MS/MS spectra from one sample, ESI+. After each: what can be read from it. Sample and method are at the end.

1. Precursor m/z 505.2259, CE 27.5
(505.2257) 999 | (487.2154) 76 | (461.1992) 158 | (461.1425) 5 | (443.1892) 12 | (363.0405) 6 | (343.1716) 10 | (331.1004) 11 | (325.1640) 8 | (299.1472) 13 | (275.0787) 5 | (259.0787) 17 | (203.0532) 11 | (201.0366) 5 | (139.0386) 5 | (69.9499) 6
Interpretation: Peaks explained: 487.2154 C21H36NaO11+, 461.1992 C19H34NaO11+. Best ion formula, uncertain: C21H38NaO12+. Estimated probability 0.51.

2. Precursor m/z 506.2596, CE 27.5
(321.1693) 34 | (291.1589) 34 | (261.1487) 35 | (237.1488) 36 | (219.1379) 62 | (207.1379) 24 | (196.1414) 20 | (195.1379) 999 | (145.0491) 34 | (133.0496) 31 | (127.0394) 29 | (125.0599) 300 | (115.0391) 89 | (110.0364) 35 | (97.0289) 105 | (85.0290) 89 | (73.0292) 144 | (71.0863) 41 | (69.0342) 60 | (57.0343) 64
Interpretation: Fragments: 195.1379 C12H19O2+, 125.0599 C7H9O2+, 115.0391 C5H7O3+, 97.0289 C5H5O2+, 85.0290 C4H5O2+, 73.0292 C3H5O2+. Likely formula C23H36O11 ([M+NH4]+, ion C23H40NO11+). Estimated probability 0.74.

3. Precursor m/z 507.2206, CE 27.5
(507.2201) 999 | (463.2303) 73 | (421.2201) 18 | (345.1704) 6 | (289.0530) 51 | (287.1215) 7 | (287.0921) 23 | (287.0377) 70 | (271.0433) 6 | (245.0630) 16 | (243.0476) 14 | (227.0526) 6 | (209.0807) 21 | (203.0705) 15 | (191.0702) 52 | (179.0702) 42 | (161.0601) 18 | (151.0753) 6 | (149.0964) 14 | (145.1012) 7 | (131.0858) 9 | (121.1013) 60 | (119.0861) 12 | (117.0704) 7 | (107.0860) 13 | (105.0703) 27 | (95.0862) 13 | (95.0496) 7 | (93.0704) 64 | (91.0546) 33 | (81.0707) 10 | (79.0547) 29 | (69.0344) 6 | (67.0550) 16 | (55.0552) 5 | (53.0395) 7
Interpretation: Assigned ions: 463.2303 C23H36NaO8+, 287.0377 C9H12NaO9+. Best ion formula, uncertain: C24H36NaO10+. Estimated probability 0.59.

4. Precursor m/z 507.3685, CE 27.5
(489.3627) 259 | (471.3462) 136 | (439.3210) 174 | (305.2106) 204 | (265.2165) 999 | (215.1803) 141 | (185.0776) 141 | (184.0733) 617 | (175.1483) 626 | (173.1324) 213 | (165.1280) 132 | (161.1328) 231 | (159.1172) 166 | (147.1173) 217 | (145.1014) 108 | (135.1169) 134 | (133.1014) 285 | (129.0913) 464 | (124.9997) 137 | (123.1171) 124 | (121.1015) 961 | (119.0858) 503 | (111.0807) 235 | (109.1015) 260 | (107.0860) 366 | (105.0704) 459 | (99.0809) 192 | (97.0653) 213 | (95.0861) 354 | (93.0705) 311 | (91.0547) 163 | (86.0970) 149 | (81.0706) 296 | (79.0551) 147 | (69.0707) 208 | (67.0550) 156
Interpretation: Low-mass fragments fit 129.0913 C7H13O2+, 121.1015 C9H13+, 119.0858 C9H11+, 107.0860 C8H11+, 105.0704 C8H9+.

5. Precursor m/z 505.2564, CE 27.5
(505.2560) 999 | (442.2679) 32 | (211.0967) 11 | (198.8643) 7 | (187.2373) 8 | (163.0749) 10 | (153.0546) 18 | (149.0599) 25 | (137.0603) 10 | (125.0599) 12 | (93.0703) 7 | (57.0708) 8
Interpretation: Low-mass fragments fit 153.0546 C8H9O3+, 137.0603 C8H9O2+, 125.0599 C7H9O2+, 93.0703 C7H9+.

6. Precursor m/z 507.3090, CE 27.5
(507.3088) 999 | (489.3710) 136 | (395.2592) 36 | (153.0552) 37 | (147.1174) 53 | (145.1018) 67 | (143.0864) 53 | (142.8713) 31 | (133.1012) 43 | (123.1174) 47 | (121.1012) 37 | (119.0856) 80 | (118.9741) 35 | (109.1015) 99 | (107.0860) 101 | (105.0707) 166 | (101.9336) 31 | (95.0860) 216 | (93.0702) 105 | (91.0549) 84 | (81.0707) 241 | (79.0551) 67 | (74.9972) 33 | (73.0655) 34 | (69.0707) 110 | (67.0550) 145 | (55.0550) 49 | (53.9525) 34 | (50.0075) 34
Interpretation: Low-mass fragments fit 119.0856 C9H11+, 109.1015 C8H13+, 107.0860 C8H11+, 95.0860 C7H11+, 93.0702 C7H9+.

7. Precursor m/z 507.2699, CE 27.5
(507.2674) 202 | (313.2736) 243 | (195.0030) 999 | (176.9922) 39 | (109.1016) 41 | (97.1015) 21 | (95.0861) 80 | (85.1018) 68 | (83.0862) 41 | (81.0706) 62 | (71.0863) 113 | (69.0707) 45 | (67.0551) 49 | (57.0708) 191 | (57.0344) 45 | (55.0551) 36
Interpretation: Fragments: 313.2736 C19H37O3+, 195.0030 C3H9NaO6P+, 57.0708 C4H9+. Likely the lipid LPG 16:0 (C22H45O9P, [M+Na]+). Estimated probability 0.86.

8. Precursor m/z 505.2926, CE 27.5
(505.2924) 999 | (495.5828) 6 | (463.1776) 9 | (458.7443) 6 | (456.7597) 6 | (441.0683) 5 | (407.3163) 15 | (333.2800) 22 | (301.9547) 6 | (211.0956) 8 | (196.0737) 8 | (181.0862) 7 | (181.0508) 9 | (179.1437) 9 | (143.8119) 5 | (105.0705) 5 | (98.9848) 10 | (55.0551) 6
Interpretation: Precursor loses H3PO4 to 407.3163. Low-mass fragments fit 105.0705 C8H9+.

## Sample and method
Study organism: Ardisia japonica
Instrument: Q Exactive
Study: Reference metabolome of Ardisia japonica, several tissues, redundant spectra removed
